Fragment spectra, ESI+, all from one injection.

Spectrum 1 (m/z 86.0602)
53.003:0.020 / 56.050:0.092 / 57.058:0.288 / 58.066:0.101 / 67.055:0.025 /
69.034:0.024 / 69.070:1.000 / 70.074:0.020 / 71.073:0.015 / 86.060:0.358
Ion C4H8NO+, likely [M+H]+ of C4H7NO; structure open. The spectrum may be mixed. RT 90 s. Collision energy 30.

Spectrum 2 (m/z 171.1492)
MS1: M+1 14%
55.055:0.112 [C4H7+] / 57.070:0.029 / 69.070:0.193 [C5H9+] / 72.045:0.741 [C3H6NO+ (loss of C6H13N)] / 73.065:0.028 /
83.086:0.201 [C6H11+ (loss of C3H8N2O)] / 86.097:0.075 [C5H12N+ (loss of C4H7NO)] / 89.071:0.856 [C3H9N2O+ (loss of C6H10)] / 114.055:0.097 / 115.058:0.177 /
125.133:0.046 / 126.092:0.026 / 130.966:0.033 / 142.050:0.090 / 143.053:0.581 /
144.055:0.030 / 148.977:0.074 / 171.149:1.000 [precursor]
Ion C9H19N2O+, likely [M+H]+ of C9H18N2O; structure open. Estimated probability 0.88. RT 90 s. Collision energy 30.

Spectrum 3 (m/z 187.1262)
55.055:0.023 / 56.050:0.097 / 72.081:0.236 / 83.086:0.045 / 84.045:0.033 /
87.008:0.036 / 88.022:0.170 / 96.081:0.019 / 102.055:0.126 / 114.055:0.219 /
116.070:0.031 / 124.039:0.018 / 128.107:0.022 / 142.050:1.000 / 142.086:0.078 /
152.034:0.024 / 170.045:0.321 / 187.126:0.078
Best ion formula, uncertain: C9H19N2S+. This scan alone may not settle the call. Some main peaks are unassigned, so the spectrum may be mixed. RT 90 s. Collision energy 30.

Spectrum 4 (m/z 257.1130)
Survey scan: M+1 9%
57.071:0.014 [C4H9+] / 70.065:0.016 [C4H8N+] / 70.097:0.015 / 80.050:0.012 [C5H6N+] / 82.065:0.035 [C5H8N+] /
84.081:0.013 [C5H10N+] / 97.029:0.026 [C5H5O2+] / 98.060:0.012 [C5H8NO+] / 108.044:0.186 [C6H6NO+] / 109.053:0.016 /
125.071:0.259 [C6H9N2O+] / 126.079:0.013 / 149.024:0.039 [C8H5O3+] / 197.092:0.098 [C9H13N2O3+ (loss of C2H4O2)] / 239.102:0.013 /
240.087:0.245 [C11H14NO5+ (loss of NH3)] / 241.091:0.012 / 257.113:1.000 [precursor]
Tentatively 1-(beta-Ribofuranosyl)-1,4-dihydronicotinamide, NC(=O)C1=CN(C2OC(CO)C(O)C2O)C=CC1 (C11H16N2O5, [M+H]+). Estimated probability 0.57. RT 92 s. Collision energy 30.
Possible structures for C11H16N2O5 [M+H]+ (probability): 1-(beta-Ribofuranosyl)-1,4-dihydronicotinamide, NC(=O)C1=CN(C2OC(CO)C(O)C2O)C=CC1 57%; NC(=O)C1=CN(C2(O)COC(CO)C2O)C=CC1 3%; none of these 40%

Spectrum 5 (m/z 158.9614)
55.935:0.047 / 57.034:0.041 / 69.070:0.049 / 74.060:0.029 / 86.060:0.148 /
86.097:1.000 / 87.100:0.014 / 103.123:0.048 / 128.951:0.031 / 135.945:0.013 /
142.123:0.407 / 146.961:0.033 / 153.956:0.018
Likely inorganic or metal-containing ion. This scan alone may not settle the call. Estimated probability 0.78. The spectrum may be mixed. RT 92 s. Collision energy 30.

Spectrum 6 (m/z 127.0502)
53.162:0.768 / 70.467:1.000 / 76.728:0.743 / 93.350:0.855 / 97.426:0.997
Best ion formula, uncertain: C5H7N2O2+. This scan alone may not settle the call. Some main peaks are unassigned, so the spectrum may be mixed. The spectrum may be mixed. RT 92 s. Collision energy 30.

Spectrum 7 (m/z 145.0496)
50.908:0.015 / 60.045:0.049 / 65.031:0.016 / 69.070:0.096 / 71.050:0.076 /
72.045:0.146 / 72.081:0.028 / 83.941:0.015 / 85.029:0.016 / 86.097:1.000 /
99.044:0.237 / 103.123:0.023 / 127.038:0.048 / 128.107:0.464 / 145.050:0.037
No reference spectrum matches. No formula scored well. Fragments with one fitting formula: 99.044 C5H7O2+, 72.045 C3H6NO+, 71.050 C4H7O+, 69.070 C5H9+. The spectrum may be mixed. RT 92 s. Collision energy 30.

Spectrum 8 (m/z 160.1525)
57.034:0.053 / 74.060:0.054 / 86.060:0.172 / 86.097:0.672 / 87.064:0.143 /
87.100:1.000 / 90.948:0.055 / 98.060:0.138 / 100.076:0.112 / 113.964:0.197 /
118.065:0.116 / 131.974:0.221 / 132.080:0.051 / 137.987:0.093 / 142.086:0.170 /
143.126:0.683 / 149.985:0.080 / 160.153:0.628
The ion is C8H19N2O+. What was isolated is the M+1 isotope of that ion. RT 93 s. Collision energy 30.

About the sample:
Instrument: Thermo Scientific Q Exactive Plus
